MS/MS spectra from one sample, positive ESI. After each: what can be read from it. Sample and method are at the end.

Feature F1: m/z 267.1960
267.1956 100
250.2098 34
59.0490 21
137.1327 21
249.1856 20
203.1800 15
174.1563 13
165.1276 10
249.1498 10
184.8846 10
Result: Likely formula C16H26O3 ([M+H]+, ion C16H27O3+). (p = 0.85). It comes off at 7.2 min.
Assigned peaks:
- 267.1956 C16H27O3+ precursor
- 249.1856 C16H25O2+ loss of H2O
- 203.1800 C15H23+ loss of CH2O2 + H2O
- 165.1276 C11H17O+
- 137.1327 C10H17+
- 59.0490 C3H7O+

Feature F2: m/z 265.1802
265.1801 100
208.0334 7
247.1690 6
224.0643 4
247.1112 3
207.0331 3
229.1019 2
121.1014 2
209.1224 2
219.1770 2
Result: Best ion formula, uncertain: C16H25O3+. It comes off at 7.3 min.

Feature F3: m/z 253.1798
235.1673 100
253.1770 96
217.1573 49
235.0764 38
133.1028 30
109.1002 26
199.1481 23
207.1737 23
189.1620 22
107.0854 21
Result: Neutral losses: 2 H2O to 217.1573, CH2O2 to 207.1737, 3 H2O to 199.1481. Low-mass fragments fit 107.0854 C8H11+. It comes off at 7.4 min.

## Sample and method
Organism: Escherichia coli
Instrument: TripleTOF 6600
Sample metadata: time: 24 h (stationary phase); strain: W3110
Title: Multi-omics of E coli W3110 microbeMASST submission
Keywords: Lipidome, Metabolome, Growth phase, E. coli W3110
MassIVE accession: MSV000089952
